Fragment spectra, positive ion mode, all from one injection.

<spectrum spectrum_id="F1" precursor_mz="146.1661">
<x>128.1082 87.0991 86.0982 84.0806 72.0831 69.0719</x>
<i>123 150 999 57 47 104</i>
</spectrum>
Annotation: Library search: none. Formula: undetermined. Retention 0.3 min.

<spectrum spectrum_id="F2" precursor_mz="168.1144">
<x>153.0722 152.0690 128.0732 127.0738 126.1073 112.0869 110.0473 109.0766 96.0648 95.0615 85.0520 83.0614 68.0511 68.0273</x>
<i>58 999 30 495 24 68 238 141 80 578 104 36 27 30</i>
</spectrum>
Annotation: Main product ions: 112.0869 C5H10N3+, 109.0766 C6H9N2+, 95.0615 C5H7N2+. Likely formula C8H13N3O ([M+H]+, ion C8H14N3O+). Retention 0.3 min.

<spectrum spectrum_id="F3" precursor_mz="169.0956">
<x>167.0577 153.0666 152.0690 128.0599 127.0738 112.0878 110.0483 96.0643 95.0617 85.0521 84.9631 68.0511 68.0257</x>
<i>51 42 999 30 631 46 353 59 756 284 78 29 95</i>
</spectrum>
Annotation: Best ion formula, uncertain: C4H9N8+. This spectrum alone may not be enough to confirm it. Retention 0.3 min.
Ranked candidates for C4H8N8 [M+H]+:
  2-(4,6-diamino-1,3,5-triazin-2-yl)guanidine, NC(N)=Nc1nc(N)nc(N)n1, p=29%
  not listed, p=71%

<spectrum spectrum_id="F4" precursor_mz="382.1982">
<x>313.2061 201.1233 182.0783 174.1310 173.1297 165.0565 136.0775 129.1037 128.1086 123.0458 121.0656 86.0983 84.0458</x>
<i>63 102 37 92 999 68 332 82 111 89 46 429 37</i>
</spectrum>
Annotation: Tentatively Leu-Tyr-Ser, CC(C)CC(N)C(=O)NC(Cc1ccc(O)cc1)C(=O)NC(CO)C(=O)O or a related isomer (C18H27N3O6, [M+H]+). A better scan would help confirm this. Retention 2.6 min.

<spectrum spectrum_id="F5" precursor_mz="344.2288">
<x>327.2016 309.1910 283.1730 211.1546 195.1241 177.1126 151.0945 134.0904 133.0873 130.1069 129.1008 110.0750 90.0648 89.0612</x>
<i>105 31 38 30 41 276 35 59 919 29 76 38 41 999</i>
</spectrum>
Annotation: Best ion formula, uncertain: C14H34NO8+. This ion alone may not settle the call. Retention 2.6 min.

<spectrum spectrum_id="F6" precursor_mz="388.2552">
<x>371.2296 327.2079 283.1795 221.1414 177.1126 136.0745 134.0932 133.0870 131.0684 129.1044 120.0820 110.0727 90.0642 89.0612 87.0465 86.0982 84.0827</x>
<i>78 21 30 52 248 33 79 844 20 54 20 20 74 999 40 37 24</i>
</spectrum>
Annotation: [M+NH4]+ of C16H34O9, probably Octaethylene glycol, OCCOCCOCCOCCOCCOCCOCCOCCO. Likely class: Organooxygen compounds. A better scan would help confirm this. Retention 2.9 min.
Ranked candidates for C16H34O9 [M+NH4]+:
  Octaethylene glycol, OCCOCCOCCOCCOCCOCCOCCOCCO, p=82%
  not listed, p=18%

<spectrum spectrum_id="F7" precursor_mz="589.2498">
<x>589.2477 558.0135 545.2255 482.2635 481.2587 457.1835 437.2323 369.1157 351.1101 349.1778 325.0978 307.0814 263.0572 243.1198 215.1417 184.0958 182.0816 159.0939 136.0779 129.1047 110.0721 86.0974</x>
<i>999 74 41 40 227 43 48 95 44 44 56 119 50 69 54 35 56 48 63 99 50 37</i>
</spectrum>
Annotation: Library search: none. Formula: undetermined. By mass alone: 110.0721 C5H8N3+, 86.0974 C5H12N+. Often a marker: 110.0721 (histidine immonium), 86.0974 (leucine or isoleucine immonium); isomers are possible. Retention 3.0 min.

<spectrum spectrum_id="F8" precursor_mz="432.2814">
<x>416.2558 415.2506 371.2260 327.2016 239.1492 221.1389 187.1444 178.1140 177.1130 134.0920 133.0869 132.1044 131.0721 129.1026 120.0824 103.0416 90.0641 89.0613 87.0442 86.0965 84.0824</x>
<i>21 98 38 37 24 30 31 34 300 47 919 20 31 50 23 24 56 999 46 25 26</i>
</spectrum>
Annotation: Ion formula C18H42NO10+; adduct and structure open. Likely class: Organooxygen compounds. A better scan would help confirm this. Retention 3.0 min.

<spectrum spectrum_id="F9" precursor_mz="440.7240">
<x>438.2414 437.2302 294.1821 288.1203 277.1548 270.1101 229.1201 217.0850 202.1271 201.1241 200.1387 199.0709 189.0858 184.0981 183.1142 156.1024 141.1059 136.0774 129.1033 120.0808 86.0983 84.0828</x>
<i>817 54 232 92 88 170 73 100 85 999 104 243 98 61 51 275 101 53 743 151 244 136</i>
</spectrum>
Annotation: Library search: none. Formula: undetermined. By mass alone: 129.1033 C6H13N2O+, 120.0808 C8H10N+. Often a marker: 120.0808 (phenylalanine immonium); isomers are possible. Retention 3.1 min.

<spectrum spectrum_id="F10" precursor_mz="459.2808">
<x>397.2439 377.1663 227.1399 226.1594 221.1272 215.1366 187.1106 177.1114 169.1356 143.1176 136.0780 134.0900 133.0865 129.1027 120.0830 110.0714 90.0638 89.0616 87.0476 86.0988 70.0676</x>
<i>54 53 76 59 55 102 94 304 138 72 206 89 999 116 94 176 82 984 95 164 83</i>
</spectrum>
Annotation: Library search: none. Formula: undetermined. By mass alone: 110.0714 C5H8N3+. Often a marker: 110.0714 (histidine immonium); isomers are possible. Retention 3.1 min.

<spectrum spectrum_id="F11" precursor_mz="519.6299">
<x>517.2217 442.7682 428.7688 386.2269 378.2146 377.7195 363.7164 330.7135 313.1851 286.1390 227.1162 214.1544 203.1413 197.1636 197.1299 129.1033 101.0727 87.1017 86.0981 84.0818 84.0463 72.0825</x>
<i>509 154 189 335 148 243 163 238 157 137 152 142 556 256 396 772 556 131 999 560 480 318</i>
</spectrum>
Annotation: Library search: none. Formula: undetermined. By mass alone: 129.1033 C6H13N2O+, 84.0818 C5H10N+. Often a marker: 84.0818 (lysine or pipecolate immonium); isomers are possible. Retention 3.2 min.

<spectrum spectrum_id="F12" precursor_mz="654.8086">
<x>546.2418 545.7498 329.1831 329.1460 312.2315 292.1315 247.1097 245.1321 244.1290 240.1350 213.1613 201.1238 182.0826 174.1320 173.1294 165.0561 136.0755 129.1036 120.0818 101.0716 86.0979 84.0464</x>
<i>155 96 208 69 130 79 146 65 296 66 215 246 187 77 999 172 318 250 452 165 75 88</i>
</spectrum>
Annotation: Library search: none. Formula: undetermined. By mass alone: 173.1294 C8H17N2O2+, 129.1036 C6H13N2O+, 120.0818 C8H10N+, 101.0716 C4H9N2O+. Often a marker: 120.0818 (phenylalanine immonium); isomers are possible. Retention 3.2 min.

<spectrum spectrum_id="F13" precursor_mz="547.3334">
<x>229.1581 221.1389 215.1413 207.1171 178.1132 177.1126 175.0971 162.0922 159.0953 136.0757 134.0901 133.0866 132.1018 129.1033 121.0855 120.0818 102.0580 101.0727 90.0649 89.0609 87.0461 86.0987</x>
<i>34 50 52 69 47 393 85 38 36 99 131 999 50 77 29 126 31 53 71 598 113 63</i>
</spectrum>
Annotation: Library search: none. Formula: undetermined. By mass alone: 129.1033 C6H13N2O+, 120.0818 C8H10N+, 89.0609 C4H9O2+. Often a marker: 89.0609 (polyethylene glycol unit); isomers are possible. Retention 3.3 min.

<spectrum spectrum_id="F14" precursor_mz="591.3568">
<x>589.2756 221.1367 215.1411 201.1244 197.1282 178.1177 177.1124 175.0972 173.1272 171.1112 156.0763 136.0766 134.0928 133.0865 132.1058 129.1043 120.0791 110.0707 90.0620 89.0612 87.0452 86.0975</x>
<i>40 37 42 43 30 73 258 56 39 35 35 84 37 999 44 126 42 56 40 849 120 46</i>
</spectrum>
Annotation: Best ion formula, uncertain: C26H55O14+. This ion alone may not settle the call. Retention 3.4 min.

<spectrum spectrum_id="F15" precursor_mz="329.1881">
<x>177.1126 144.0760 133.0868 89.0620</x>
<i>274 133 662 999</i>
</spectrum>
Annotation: Best ion formula, uncertain: C19H25N2O3+. A better scan would help confirm this. Some main peaks are unassigned, so the spectrum may be mixed. Retention 3.5 min.

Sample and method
Species: Homo sapiens
MS platform: maXis
Preparation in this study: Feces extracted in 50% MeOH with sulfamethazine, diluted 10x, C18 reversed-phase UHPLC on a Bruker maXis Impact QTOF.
This injection: clinical group: HIV infection with opioid and methamphetamine addiction; extract: 50% methanol; material: feces; treatment: with buffer; method: C18 RP-UHPLC, Bruker maXis Impact
Data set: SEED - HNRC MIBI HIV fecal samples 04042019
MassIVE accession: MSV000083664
